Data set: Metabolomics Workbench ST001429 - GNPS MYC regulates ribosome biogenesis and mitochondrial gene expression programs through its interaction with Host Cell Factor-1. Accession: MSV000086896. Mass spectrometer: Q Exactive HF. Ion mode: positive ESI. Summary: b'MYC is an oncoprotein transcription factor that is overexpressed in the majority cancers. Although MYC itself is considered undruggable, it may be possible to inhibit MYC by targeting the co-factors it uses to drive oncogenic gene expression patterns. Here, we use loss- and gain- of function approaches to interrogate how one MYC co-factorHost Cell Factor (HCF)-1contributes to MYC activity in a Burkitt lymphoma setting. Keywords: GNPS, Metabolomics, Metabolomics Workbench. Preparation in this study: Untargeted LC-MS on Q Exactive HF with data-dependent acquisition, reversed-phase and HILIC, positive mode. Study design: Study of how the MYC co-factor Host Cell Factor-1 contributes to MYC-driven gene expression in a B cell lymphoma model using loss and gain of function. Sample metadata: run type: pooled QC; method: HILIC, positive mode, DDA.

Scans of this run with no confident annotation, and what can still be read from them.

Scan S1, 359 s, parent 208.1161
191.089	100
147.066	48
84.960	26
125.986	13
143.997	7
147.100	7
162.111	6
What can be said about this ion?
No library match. No confident formula. Neutral losses: NH3 to 191.089.

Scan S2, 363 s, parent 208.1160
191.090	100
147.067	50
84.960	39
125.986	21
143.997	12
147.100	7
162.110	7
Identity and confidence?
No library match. No confident formula. Neutral losses: NH3 to 191.090.

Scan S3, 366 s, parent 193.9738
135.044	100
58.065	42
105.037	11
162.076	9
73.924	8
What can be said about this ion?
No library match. No confident formula.

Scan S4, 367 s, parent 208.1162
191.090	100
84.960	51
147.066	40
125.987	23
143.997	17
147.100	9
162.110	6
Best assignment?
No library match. No confident formula. Neutral losses: NH3 to 191.090.

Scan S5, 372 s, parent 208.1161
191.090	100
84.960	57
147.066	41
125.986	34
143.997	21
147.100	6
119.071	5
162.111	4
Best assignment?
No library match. No confident formula. Neutral losses: NH3 to 191.090.

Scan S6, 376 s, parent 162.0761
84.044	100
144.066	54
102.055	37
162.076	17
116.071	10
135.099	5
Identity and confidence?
Tentatively methyl glutamate, COC(=O)C(N)CCC(=O)O (C6H11NO4, [M+H]+). Estimated probability 0.61.
Chance of each structure for C6H11NO4 [M+H]+: methyl glutamate, COC(=O)C(N)CCC(=O)O, p=61%; none of these, p=39%
Peak formulas, by exact mass: 84.044 C4H6NO+ loss of C2H6O3; 102.055 C4H8NO2+ loss of C2H4O2; 116.071 C5H10NO2+ loss of CH2O2; 144.066 C6H10NO3+ loss of H2O; 162.076 C6H12NO4+ (precursor)

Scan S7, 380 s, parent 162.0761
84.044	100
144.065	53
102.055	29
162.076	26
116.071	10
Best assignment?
Tentatively methyl glutamate, COC(=O)C(N)CCC(=O)O (C6H11NO4, [M+H]+). Class: Carboxylic acids and derivatives. Estimated probability 0.61.
Chance of each structure for C6H11NO4 [M+H]+: methyl glutamate, COC(=O)C(N)CCC(=O)O, p=61%; none of these, p=39%
Peak formulas, by exact mass: 84.044 C4H6NO+ loss of C2H6O3; 102.055 C4H8NO2+ loss of C2H4O2; 116.071 C5H10NO2+ loss of CH2O2; 144.065 C6H10NO3+ loss of H2O; 162.076 C6H12NO4+ (precursor)

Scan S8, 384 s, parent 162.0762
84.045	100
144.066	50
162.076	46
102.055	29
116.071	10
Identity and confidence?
Tentatively methyl glutamate, COC(=O)C(N)CCC(=O)O (C6H11NO4, [M+H]+). Estimated probability 0.61.
Chance of each structure for C6H11NO4 [M+H]+: methyl glutamate, COC(=O)C(N)CCC(=O)O, p=61%; none of these, p=39%
Peak formulas, by exact mass: 84.045 C4H6NO+ loss of C2H6O3; 102.055 C4H8NO2+ loss of C2H4O2; 116.071 C5H10NO2+ loss of CH2O2; 144.066 C6H10NO3+ loss of H2O; 162.076 C6H12NO4+ (precursor)

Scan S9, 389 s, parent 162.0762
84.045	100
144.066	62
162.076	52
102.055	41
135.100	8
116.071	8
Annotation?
Tentatively methyl glutamate, COC(=O)C(N)CCC(=O)O (C6H11NO4, [M+H]+). Estimated probability 0.61.
Chance of each structure for C6H11NO4 [M+H]+: methyl glutamate, COC(=O)C(N)CCC(=O)O, p=61%; none of these, p=39%
Peak formulas, by exact mass: 84.045 C4H6NO+ loss of C2H6O3; 102.055 C4H8NO2+ loss of C2H4O2; 116.071 C5H10NO2+ loss of CH2O2; 144.066 C6H10NO3+ loss of H2O; 162.076 C6H12NO4+ (precursor)

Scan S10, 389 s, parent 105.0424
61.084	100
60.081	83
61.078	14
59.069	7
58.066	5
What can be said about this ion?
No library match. No confident formula.

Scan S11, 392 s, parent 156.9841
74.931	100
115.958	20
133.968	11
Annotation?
Likely inorganic or metal-containing ion. Estimated probability 0.80.

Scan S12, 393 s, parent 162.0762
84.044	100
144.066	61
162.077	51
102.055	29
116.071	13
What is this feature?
Tentatively methyl glutamate, COC(=O)C(N)CCC(=O)O (C6H11NO4, [M+H]+). Estimated probability 0.61.
Chance of each structure for C6H11NO4 [M+H]+: methyl glutamate, COC(=O)C(N)CCC(=O)O, p=61%; none of these, p=39%
Peak formulas, by exact mass: 84.044 C4H6NO+ loss of C2H6O3; 102.055 C4H8NO2+ loss of C2H4O2; 116.071 C5H10NO2+ loss of CH2O2; 144.066 C6H10NO3+ loss of H2O; 162.077 C6H12NO4+ (precursor)

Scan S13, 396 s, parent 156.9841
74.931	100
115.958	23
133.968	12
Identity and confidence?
Likely inorganic or metal-containing ion. Estimated probability 0.80.

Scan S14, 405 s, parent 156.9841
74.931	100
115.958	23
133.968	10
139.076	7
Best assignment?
Likely inorganic or metal-containing ion. Estimated probability 0.80.

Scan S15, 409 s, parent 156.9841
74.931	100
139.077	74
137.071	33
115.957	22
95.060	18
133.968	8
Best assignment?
Likely inorganic or metal-containing ion. This scan alone may not settle the call. Estimated probability 0.78.

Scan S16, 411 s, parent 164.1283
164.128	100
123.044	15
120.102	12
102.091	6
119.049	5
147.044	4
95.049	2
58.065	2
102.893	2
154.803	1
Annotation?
Tentative composition C7H18NO3+.

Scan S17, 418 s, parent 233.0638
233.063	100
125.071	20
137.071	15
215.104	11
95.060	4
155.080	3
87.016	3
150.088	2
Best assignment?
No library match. No confident formula. Small ions: 137.071 C7H9N2O+, 125.071 C6H9N2O+.

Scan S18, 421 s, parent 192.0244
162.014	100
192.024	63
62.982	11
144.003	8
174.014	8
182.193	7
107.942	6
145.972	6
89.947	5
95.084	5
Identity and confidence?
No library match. Tentative formulas, best first: C6H11NO2PS+ (score 0.23, explains 51%); C7H11ClNOS+ (score 0.09, explains 41%). Neutral losses: CH2O to 162.014, C5H7NO3 to 62.982.

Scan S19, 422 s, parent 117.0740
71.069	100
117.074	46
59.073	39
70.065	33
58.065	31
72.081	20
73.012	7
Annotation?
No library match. No confident formula. Neutral losses: CH2O2 to 71.069.

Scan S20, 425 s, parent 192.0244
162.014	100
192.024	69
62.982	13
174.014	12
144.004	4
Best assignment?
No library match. Tentative formulas, best first: C6H11NO2PS+ (score 0.14, explains 64%); C7H11ClNOS+ (score 0.12, explains 64%). Neutral losses: H2O to 174.014, CH2O to 162.014, C5H7NO3 to 62.982.

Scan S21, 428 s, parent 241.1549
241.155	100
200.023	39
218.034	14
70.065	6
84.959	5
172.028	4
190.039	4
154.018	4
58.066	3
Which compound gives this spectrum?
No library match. No confident formula. Small ions: 70.065 C4H8N+, 58.066 C3H8N+.

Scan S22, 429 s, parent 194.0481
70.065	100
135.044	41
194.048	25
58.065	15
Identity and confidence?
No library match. No confident formula. Small ions: 70.065 C4H8N+, 58.065 C3H8N+. Possible markers: 70.065 (proline immonium).

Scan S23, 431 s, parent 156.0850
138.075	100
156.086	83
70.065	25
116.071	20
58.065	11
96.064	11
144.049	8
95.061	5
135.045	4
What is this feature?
Composition C7H11N2O2+; not identified further. What was isolated is the M+1 isotope of that ion.

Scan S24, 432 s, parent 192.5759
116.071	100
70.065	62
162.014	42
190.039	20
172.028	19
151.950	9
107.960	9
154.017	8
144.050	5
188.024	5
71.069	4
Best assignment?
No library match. No confident formula.

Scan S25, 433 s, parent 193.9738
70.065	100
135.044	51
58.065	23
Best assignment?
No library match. No confident formula.

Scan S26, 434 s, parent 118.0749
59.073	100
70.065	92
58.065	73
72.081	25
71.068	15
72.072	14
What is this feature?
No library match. No confident formula. Small ions: 72.081 C4H10N+, 70.065 C4H8N+, 58.065 C3H8N+. Possible markers: 70.065 (proline immonium).

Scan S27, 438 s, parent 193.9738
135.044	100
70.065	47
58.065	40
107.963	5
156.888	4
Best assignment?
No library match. No confident formula.

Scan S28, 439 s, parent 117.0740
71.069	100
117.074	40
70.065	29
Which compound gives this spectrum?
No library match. No confident formula. Neutral losses: CH2O2 to 71.069.

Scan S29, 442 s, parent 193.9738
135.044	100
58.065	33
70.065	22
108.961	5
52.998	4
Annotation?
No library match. No confident formula.
